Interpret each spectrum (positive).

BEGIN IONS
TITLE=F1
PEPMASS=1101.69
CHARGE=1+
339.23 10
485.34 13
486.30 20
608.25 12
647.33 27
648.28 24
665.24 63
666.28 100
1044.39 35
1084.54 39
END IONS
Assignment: Tentatively Aureobasidin A, CCC(C)C1NC(=O)C2CCCN2C(=O)C(Cc2ccccc2)N(C)C(=O)C(Cc2ccccc2)NC(=O)C(C(C)C)N(C)C(=O)C(C(C)CC)OC(=O)C(C(C)(C)O)N(C)C(=O)C(CC(C)C)NC(=O)C(C(C)C)N(C)C1=O or a related isomer (C60H92N8O11, [M+H]+). Estimated probability 0.57. Observed at 1327 s. CE 35.
Ranked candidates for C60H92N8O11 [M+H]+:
Aureobasidin A, CCC(C)C1NC(=O)C2CCCN2C(=O)C(Cc2ccccc2)N(C)C(=O)C(Cc2ccccc2)NC(=O)C(C(C)C)N(C)C(=O)C(C(C)CC)OC(=O)C(C(C)(C)O)N(C)C(=O)C(CC(C)C)NC(=O)C(C(C)C)N(C)C1=O: 57%
other: 43%

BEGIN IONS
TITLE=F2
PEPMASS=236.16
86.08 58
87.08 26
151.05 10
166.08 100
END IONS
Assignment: Best ion formula, uncertain: C14H22NO2+. The spectrum may be mixed. Observed at 1372 s. CE 35.

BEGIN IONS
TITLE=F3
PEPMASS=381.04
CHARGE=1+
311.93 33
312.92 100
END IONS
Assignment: Likely inorganic or metal-containing ion. Estimated probability 0.65. Observed at 1376 s. CE 35.

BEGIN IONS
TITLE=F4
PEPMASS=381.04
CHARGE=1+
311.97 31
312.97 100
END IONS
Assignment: Likely inorganic or metal-containing ion. Estimated probability 0.65. Observed at 1403 s. CE 35.

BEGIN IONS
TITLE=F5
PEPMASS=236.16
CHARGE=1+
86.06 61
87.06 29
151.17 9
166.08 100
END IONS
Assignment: Best ion formula, uncertain: C14H22NO2+. The spectrum may be mixed. Observed at 1443 s. CE 35.

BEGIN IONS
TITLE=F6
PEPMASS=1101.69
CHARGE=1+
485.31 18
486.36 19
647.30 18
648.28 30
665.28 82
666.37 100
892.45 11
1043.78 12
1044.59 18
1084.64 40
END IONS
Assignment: Tentatively Aureobasidin A, CCC(C)C1NC(=O)C2CCCN2C(=O)C(Cc2ccccc2)N(C)C(=O)C(Cc2ccccc2)NC(=O)C(C(C)C)N(C)C(=O)C(C(C)CC)OC(=O)C(C(C)(C)O)N(C)C(=O)C(CC(C)C)NC(=O)C(C(C)C)N(C)C1=O or a related isomer (C60H92N8O11, [M+H]+). Estimated probability 0.57. Observed at 1468 s. CE 35.
Ranked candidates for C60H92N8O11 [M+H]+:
Aureobasidin A, CCC(C)C1NC(=O)C2CCCN2C(=O)C(Cc2ccccc2)N(C)C(=O)C(Cc2ccccc2)NC(=O)C(C(C)C)N(C)C(=O)C(C(C)CC)OC(=O)C(C(C)(C)O)N(C)C(=O)C(CC(C)C)NC(=O)C(C(C)C)N(C)C1=O: 57%
other: 43%

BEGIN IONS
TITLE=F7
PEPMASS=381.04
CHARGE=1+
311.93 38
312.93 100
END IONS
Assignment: Likely inorganic or metal-containing ion. Estimated probability 0.65. Observed at 1540 s. CE 35.

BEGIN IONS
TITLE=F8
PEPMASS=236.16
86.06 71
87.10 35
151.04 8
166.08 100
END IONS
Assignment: Best ion formula, uncertain: C14H22NO2+. Estimated probability 0.61. The spectrum may be mixed. Observed at 1572 s. CE 35.

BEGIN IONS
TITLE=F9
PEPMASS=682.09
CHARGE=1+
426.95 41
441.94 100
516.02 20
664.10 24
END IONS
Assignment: Likely inorganic or metal-containing ion. A better scan would help confirm this. Estimated probability 0.78. Observed at 2418 s. CE 35.

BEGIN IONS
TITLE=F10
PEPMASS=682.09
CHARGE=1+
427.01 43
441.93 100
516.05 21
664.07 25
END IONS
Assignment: Likely inorganic or metal-containing ion. A better scan would help confirm this. Estimated probability 0.78. Observed at 2477 s. CE 35.

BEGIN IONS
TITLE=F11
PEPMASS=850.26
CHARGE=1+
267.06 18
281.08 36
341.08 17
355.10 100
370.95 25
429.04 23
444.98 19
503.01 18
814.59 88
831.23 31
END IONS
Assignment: Best ion formula, uncertain: C35H48NO23+. Estimated probability 0.58. Observed at 3210 s. CE 35.

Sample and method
MS platform: LTQ-FT (Thermo Fisher Scientific)
Sample: blank or medium control
Project: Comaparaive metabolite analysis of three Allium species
